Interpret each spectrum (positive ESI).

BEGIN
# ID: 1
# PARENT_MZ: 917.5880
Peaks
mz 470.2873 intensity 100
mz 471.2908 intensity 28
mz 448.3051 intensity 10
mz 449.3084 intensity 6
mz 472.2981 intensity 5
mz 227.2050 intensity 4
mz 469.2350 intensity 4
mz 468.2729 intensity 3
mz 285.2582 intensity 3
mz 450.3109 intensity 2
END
Tentative composition C52H82N2NaO10+. tR 5.0 min.
Peaks:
  m/z 470.2873 C28H40NO5+

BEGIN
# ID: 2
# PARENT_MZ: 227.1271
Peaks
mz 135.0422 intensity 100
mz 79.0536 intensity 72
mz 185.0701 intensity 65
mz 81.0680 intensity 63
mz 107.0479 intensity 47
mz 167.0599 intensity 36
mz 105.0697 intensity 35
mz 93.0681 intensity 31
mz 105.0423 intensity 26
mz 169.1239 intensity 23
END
Ion formula C12H19O4+; adduct and structure open. May be an in-source fragment. tR 3.7 min.

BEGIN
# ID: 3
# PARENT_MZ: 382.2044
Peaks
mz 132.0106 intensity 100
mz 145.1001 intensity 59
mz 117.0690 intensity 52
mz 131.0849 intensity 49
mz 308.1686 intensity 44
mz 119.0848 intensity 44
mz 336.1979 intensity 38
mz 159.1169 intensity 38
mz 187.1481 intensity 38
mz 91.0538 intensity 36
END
Tentative composition C20H32NO4S+. tR 5.2 min.
Peaks:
  m/z 91.0538 C7H7+
  m/z 117.0690 C9H9+
  m/z 119.0848 C9H11+
  m/z 131.0849 C10H11+
  m/z 132.0106 C4H6NO2S+
  m/z 145.1001 C11H13+
  m/z 336.1979 C19H30NO2S+ (loss of CH2O2)

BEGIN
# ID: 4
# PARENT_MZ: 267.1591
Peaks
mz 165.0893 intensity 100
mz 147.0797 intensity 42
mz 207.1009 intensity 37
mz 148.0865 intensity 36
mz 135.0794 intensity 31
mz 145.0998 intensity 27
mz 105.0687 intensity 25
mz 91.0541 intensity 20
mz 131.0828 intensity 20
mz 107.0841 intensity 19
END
Ion C15H23O4+, likely [M+H]+ of C15H22O4; structure open. tR 4.2 min.
Peaks:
  m/z 91.0541 C7H7+
  m/z 105.0687 C8H9+
  m/z 107.0841 C8H11+
  m/z 135.0794 C9H11O+
  m/z 145.0998 C11H13+
  m/z 147.0797 C10H11O+
  m/z 148.0865 C10H12O+•
  m/z 165.0893 C10H13O2+

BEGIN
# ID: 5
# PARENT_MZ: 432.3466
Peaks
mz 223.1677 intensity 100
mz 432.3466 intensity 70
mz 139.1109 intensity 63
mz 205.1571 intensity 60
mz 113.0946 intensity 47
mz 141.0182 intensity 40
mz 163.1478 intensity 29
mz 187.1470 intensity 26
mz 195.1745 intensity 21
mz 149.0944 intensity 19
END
Candidate ion formulas, none certain: C27H46NO3+ 0.67. If right, neutral C27H45NO3, [M+H]+. Assuming C27H46NO3+: fragments: 223.1677 C14H23O2+, 205.1571 C14H21O+, 187.1470 C14H19+, 149.0944 C10H13O+, 139.1109 C9H15O+, 113.0946 C7H13O+. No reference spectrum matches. tR 4.0 min.

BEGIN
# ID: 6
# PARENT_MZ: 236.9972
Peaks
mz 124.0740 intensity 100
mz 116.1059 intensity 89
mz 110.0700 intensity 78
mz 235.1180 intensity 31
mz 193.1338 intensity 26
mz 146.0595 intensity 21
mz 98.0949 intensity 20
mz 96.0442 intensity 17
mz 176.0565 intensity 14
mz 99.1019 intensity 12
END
No formula scored well. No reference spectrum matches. tR 0.4 min.

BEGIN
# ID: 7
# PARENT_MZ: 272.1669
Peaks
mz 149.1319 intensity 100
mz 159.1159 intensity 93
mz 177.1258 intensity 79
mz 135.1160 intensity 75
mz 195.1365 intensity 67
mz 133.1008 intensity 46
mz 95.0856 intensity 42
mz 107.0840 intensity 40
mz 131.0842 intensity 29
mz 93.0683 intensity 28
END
Candidate ion formulas, none certain: C14H26NO2S+ 0.74. If right, neutral C14H25NO2S, [M+H]+. Assuming C14H26NO2S+: fragment formulas: 195.1365 C12H19O2+, 177.1258 C12H17O+, 159.1159 C12H15+, 149.1319 C11H17+, 135.1160 C10H15+, 133.1008 C10H13+, 131.0842 C10H11+, 107.0840 C8H11+, 95.0856 C7H11+, 93.0683 C7H9+. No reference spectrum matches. tR 4.4 min.

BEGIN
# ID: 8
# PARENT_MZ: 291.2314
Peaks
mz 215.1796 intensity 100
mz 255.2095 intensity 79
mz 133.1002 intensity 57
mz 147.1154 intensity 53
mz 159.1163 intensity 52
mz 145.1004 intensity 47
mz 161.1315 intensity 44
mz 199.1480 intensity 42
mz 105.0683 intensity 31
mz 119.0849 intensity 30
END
Ion C19H31O2+, likely [M+H]+ of C19H30O2; structure open. Class: Steroids and steroid derivatives. tR 4.8 min.
Ranked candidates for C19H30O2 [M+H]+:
  Androsterone, CC12CCC3C(CCC4CC(O)CCC43C)C1CCC2=O (0.23)
  CC12CCC(O)CC1CCC1C3CCC(=O)CC3CCC12 (0.06)
  3-Hydroxyandrostan-16-one, CC12CCC3C(CCC4CC(O)CCC43C)C1CC(=O)C2 (0.06)
  CC12CCC3C(CCC4(C)C(=O)CCC34)C1CCC(O)C2 (0.03)
  something else (0.62)
Peaks:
  m/z 105.0683 C8H9+
  m/z 119.0849 C9H11+
  m/z 133.1002 C10H13+
  m/z 145.1004 C11H13+
  m/z 147.1154 C11H15+
  m/z 159.1163 C12H15+
  m/z 161.1315 C12H17+
  m/z 255.2095 C19H27+ (loss of 2 H2O)

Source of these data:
Organism: Homo sapiens
Instrument: maXis
Sample: treatment: storage in freezer for 3 months; material: urine
Title: Urine Storage Study 5.16.22
